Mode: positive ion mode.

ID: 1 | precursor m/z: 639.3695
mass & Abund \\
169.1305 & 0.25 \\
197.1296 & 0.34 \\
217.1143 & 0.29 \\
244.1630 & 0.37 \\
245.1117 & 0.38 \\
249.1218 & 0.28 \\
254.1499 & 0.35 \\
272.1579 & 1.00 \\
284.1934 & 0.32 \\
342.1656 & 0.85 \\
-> Ion C30H51N6O9+, likely [M+H]+ of C30H50N6O9; structure open. A better scan would help confirm this. Estimated probability 0.86. Elutes at 3.2 min.
Peak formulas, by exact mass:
197.1296 C10H17N2O2+
249.1218 C13H17N2O3+
254.1499 C12H20N3O3+
284.1934 C9H26N5O5+
342.1656 C15H24N3O6+

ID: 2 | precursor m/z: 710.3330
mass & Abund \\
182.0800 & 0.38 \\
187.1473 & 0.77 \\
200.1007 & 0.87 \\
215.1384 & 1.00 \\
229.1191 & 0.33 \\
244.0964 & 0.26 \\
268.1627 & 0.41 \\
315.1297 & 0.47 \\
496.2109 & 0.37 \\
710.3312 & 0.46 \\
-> Candidate ion formulas, none certain: C30H52N3O16+ 0.10. Elutes at 3.1 min.

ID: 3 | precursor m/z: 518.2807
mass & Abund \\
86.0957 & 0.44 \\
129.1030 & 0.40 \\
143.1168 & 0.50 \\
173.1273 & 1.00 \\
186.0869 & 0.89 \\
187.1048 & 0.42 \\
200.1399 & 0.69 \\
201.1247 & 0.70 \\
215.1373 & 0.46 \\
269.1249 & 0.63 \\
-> By mass alone: 129.1030 C6H13N2O+, 86.0957 C5H12N+. Elutes at 3.0 min.

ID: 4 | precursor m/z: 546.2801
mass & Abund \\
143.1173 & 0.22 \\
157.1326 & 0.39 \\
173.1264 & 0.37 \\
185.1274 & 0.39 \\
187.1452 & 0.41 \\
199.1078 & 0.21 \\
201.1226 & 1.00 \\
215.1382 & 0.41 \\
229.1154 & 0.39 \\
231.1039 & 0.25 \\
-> No confident match or formula. Elutes at 3.2 min.

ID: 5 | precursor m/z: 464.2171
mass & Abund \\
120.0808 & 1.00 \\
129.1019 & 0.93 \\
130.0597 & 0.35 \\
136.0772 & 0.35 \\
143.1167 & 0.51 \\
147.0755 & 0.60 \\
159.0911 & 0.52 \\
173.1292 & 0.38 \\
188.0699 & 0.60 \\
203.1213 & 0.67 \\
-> By mass alone: 147.0755 C5H11N2O3+, 120.0808 C8H10N+. Elutes at 2.9 min.

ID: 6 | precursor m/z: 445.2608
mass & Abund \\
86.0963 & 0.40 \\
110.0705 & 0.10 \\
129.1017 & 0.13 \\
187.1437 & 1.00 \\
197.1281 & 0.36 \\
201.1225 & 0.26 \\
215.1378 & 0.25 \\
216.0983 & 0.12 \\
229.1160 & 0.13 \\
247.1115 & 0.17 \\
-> By mass alone: 86.0963 C5H12N+. Elutes at 3.0 min.

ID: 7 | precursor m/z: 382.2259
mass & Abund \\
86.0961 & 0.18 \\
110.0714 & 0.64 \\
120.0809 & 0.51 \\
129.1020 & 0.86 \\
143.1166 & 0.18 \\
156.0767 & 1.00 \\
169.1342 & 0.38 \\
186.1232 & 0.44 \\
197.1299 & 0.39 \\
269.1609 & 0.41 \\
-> By mass alone: 169.1342 C9H17N2O+, 120.0809 C8H10N+, 86.0961 C5H12N+. Elutes at 3.3 min.

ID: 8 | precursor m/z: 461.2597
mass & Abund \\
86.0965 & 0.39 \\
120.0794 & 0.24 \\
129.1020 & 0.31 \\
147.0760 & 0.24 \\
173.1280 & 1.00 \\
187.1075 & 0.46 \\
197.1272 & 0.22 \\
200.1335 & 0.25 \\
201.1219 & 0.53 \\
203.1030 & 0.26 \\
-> By mass alone: 86.0965 C5H12N+. Elutes at 3.1 min.

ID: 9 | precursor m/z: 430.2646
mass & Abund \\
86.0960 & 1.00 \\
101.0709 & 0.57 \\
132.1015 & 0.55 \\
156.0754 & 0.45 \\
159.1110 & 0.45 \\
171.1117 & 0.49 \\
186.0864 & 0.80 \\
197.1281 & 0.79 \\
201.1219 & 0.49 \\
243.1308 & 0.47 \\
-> By mass alone: 101.0709 C4H9N2O+, 86.0960 C5H12N+. Elutes at 3.1 min.

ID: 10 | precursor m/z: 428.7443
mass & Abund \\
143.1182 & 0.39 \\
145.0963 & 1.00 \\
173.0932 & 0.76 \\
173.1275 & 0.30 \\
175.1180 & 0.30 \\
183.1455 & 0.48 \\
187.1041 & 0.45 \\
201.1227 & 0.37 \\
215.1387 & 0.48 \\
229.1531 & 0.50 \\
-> Unknown. Elutes at 3.5 min.

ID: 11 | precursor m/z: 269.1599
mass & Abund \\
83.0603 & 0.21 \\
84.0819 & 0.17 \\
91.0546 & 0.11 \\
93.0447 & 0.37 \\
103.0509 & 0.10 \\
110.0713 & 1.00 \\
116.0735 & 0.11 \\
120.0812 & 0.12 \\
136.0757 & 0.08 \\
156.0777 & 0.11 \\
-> Ion C12H21N4O3+, likely [M+H]+ of C12H20N4O3; structure open. Estimated probability 0.80. Elutes at 3.0 min.
Peak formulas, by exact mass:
83.0603 C4H7N2+ (loss of C8H14N2O3)
84.0819 C5H10N+ (loss of C7H11N3O3)
91.0546 C7H7+ (loss of C5H14N4O3)
93.0447 C5H5N2+ (loss of C7H16N2O3)
103.0509 C3H7N2O2+ (loss of C9H14N2O)
110.0713 C5H8N3+ (loss of C7H13NO3)
120.0812 C8H10N+ (loss of C4H11N3O3)
136.0757 C8H10NO+ (loss of C4H11N3O2)

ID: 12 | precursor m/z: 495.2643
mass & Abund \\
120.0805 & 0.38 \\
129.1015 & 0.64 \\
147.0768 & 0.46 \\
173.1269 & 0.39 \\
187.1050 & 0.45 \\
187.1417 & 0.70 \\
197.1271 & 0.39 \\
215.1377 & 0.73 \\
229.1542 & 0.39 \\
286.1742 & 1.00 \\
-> By mass alone: 120.0805 C8H10N+. Elutes at 3.4 min.

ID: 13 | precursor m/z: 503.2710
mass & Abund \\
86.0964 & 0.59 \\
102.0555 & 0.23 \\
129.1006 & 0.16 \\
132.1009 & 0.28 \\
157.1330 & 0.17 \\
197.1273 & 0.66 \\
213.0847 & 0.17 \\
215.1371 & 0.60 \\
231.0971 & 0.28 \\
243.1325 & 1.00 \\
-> [M+H]+ of C22H38N4O9; a weak lead is CC(C)CC(N)C(=O)NC(CCC(=O)O)C(=O)NC(CCC(=O)O)C(=O)NC(CC(C)C)C(=O)O or something close to it. Estimated probability 0.52. Elutes at 3.2 min.
Peak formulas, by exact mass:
86.0964 C5H12N+
102.0555 C4H8NO2+
129.1006 C6H13N2O+
132.1009 C6H14NO2+
157.1330 C8H17N2O+
197.1273 C10H17N2O2+
213.0847 C9H13N2O4+
215.1371 C10H19N2O3+
231.0971 C9H15N2O5+
243.1325 C11H19N2O4+
Candidates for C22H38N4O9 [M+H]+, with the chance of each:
34% CC(C)CC(N)C(=O)NC(CCC(=O)O)C(=O)NC(CCC(=O)O)C(=O)NC(CC(C)C)C(=O)O
66% other

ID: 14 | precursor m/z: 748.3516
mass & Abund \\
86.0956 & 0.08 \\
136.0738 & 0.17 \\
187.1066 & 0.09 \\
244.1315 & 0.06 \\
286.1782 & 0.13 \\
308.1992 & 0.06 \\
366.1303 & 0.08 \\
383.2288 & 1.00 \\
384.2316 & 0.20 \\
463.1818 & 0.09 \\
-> By mass alone: 86.0956 C5H12N+. Elutes at 3.5 min.

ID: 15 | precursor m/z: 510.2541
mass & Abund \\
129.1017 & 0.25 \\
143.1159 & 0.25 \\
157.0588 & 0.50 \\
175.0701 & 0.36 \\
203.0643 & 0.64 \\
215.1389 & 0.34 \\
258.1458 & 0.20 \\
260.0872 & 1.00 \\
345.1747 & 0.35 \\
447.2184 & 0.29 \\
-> No annotation. Elutes at 3.0 min.

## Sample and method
Sample origin: Mus musculus
Mass spectrometer: maXis
Run details: treatment: vehicle gavage; material: duodenum; extract: methanol-water (7:3); background: antibiotic treated (ampicillin, vancomycin, neomycin, metronidazole); health: healthy; method: C18 reverse phase, ESI positive, maXis Impact HD
Data set: Antibiotic Mice All Tissue
MassIVE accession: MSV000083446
